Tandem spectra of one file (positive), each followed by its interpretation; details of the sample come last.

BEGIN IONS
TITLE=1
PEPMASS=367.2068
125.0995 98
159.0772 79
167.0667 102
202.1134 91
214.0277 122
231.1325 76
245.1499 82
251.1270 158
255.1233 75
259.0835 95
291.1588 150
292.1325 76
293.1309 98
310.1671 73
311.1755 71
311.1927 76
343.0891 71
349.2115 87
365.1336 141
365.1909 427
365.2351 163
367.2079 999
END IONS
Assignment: Best ion formula, uncertain: C18H32NaO6+. This scan alone may not settle the call. Retention 200 s.

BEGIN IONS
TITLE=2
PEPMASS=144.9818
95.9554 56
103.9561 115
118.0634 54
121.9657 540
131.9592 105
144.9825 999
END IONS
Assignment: Probably not a sample metabolite as such: iron adduct ion, FeC3H7NO2+. (p = 0.95). Retention 201 s.

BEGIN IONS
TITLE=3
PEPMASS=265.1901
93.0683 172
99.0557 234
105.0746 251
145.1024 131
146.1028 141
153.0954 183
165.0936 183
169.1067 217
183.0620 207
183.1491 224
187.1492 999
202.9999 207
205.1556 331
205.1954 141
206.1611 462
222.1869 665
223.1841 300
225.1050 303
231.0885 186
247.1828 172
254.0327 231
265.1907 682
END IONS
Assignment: Best ion formula, uncertain: C15H25N2O2+. Retention 236 s.

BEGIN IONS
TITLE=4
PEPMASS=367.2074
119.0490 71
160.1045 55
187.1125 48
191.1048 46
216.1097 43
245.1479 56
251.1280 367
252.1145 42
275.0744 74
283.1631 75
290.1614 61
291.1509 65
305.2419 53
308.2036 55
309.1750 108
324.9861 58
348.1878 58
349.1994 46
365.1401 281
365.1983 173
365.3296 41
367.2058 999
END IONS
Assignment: Best ion formula, uncertain: C18H32NaO6+. This scan alone may not settle the call. Retention 204 s.

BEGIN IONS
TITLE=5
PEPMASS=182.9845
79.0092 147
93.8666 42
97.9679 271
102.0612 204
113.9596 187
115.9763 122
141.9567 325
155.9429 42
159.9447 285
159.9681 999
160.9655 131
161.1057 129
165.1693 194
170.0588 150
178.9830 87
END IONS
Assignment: Reads as inorganic or metal-containing ion. This scan alone may not settle the call. (p = 0.78). Retention 231 s.

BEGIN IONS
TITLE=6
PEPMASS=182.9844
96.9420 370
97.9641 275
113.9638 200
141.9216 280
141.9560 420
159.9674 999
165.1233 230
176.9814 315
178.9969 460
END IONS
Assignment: Reads as inorganic or metal-containing ion. This scan alone may not settle the call. (p = 0.77). Retention 211 s.

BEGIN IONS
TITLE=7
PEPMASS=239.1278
105.0307 121
117.0907 105 C6H13O2+
163.0754 999 C10H11O2+ (loss of C3H8O2)
164.0765 87
179.1118 49
181.1603 108
198.9721 58
END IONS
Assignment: Ion C13H19O4+, likely [M+H]+ of C13H18O4; structure open. Likely class: Benzene and substituted derivatives. This scan alone may not settle the call. (p = 0.93). Retention 242 s.
Candidates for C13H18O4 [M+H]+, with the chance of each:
1-(2-hydroxypropoxy)propan-2-yl benzoate, CC(O)COCC(C)OC(=O)c1ccccc1 0.17
1-(1-hydroxypropan-2-yloxy)propan-2-yl benzoate, CC(CO)OCC(C)OC(=O)c1ccccc1 0.08
2-(2-hydroxypropoxy)propyl benzoate, CC(O)COC(C)COC(=O)c1ccccc1 0.08
3-(3-hydroxypropoxy)propyl benzoate, O=C(OCCCOCCCO)c1ccccc1 0.05
2-(1-hydroxypropan-2-yloxy)propyl benzoate, CC(CO)OC(C)COC(=O)c1ccccc1 0.04
other 0.58

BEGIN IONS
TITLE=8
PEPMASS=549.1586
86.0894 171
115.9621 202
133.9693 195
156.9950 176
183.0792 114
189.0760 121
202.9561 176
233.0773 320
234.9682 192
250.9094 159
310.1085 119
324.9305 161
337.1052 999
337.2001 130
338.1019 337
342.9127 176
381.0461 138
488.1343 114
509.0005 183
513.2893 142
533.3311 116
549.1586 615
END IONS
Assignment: Best ion formula, uncertain: C24H30NaO13+. This scan alone may not settle the call. Retention 197 s.

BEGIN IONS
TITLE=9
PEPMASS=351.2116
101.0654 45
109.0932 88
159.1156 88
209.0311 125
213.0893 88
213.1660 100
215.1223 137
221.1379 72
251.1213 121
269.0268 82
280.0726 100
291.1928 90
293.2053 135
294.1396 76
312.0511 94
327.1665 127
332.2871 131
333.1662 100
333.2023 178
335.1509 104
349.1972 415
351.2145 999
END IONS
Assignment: Losses from the precursor: H2O to 333.2023, C2H4O2 to 291.1928. Retention 213 s.

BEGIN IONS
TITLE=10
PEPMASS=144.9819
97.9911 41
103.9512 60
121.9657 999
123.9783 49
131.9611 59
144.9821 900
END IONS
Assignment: Reads as inorganic or metal-containing ion. (p = 0.80). Retention 200 s.

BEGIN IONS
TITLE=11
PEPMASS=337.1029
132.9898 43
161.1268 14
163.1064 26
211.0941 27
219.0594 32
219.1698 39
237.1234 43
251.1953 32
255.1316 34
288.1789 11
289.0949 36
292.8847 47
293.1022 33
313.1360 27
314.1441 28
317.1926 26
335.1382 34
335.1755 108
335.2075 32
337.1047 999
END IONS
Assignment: Best ion formula, uncertain: C18H18NaO5+. Another ion of the same compound would help confirm this. Retention 226 s.

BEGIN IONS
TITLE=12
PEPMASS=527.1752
181.0490 999 C9H9O4+
182.0491 90
185.0809 245 C9H13O4+
199.0589 105 C9H11O5+
325.0981 64
343.1028 213 C15H19O9+
END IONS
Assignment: Tentatively COc1cc(C(=O)OCC2OC(Oc3cc(OC)c(OC)c(OC)c3)C(O)C(O)C2O)cc(OC)c1O or a related isomer (C24H30O13, [M+H]+). Likely class: Tannins. (p = 0.52). Retention 194 s.
Candidates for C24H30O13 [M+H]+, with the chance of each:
COc1cc(C(=O)OCC2OC(Oc3cc(OC)c(OC)c(OC)c3)C(O)C(O)C2O)cc(OC)c1O 0.12
COc1cc(OC)c(OC2OC(COC(=O)c3cc(OC)c(O)c(OC)c3)C(O)C(O)C2O)c(OC)c1 (in silico) 0.04
other 0.84

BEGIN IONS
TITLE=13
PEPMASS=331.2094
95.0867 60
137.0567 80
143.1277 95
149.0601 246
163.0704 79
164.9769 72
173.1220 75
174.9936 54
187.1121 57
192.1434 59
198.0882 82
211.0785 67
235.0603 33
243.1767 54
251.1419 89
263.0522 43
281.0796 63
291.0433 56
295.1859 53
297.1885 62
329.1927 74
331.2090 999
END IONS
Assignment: Fragments with one fitting formula: 95.0867 C7H11+. Retention 200 s.

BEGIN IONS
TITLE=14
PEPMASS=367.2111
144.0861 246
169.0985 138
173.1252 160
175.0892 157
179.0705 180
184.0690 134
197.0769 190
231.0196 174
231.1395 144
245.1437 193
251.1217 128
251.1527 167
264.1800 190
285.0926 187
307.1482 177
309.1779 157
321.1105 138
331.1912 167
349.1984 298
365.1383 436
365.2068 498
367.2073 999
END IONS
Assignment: Best ion formula, uncertain: C18H32NaO6+. This scan alone may not settle the call. Some main peaks are unassigned, so the spectrum may be mixed. Retention 208 s.

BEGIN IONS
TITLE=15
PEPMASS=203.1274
139.0752 82 C8H11O2+ (loss of C2H8O2)
140.0795 125
157.0856 150 C8H13O3+ (loss of C2H6O)
178.9321 35
203.1270 999 precursor
END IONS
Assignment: Best ion formula, uncertain: C10H19O4+. (p = 0.57). Retention 232 s.
Candidates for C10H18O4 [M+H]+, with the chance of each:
8-ethoxy-8-oxooctanoic acid, CCOC(=O)CCCCCCC(=O)O 0.13
Diethyl adipate, CCOC(=O)CCCCC(=O)OCC 0.04
Sebacic acid, O=C(O)CCCCCCCCC(=O)O 0.03
other 0.80

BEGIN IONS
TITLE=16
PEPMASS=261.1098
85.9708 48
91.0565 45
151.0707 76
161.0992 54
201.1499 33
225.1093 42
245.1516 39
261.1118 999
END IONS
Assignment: Best ion formula, uncertain: C13H18NaO4+. This scan alone may not settle the call. Retention 245 s.

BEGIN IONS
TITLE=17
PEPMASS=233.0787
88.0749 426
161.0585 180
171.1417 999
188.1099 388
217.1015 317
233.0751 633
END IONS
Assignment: Best ion formula, uncertain: C11H14NaO4+. This scan alone may not settle the call. Retention 211 s.

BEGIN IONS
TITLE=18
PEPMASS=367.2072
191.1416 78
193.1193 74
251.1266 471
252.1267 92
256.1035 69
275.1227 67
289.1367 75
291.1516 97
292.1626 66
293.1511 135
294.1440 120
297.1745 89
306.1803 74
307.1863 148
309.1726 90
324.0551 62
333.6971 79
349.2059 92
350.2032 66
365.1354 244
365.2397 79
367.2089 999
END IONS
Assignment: Best ion formula, uncertain: C18H32NaO6+. This scan alone may not settle the call. Retention 203 s.

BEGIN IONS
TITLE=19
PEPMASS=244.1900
103.0317 89
109.0995 100
126.1009 91
163.1446 124
173.1369 92
180.1749 114 C12H22N+ (loss of CH2O2 + H2O)
183.0939 91
184.0407 53
198.1861 72 C12H24NO+ (loss of CH2O2)
226.1794 999 C13H24NO2+ (loss of H2O)
227.1679 58
228.1934 85
244.1934 100 precursor
END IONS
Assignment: Ion C13H26NO3+, likely [M+H]+ of C13H25NO3; structure open. This scan alone may not settle the call. (p = 0.93). Retention 245 s.

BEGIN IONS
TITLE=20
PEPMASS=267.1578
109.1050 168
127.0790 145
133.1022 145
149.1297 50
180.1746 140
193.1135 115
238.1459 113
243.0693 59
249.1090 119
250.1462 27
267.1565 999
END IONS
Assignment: Composition C15H23O4+; not identified further. This scan alone may not settle the call. Retention 207 s.

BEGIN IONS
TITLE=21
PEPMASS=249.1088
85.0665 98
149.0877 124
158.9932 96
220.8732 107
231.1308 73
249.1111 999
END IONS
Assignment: Composition C12H18NaO4+; not identified further. This scan alone may not settle the call. Retention 220 s.

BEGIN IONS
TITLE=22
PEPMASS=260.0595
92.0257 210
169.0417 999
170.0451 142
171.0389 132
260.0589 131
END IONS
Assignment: No annotation. Retention 211 s.

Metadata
Sample origin: Homo sapiens
MS platform: maXis
Preparation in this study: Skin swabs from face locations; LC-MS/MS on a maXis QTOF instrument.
Sample: time: day 14, 84 hours after use; material: facial skin swab; treatment: Colgate facial cleanser
Data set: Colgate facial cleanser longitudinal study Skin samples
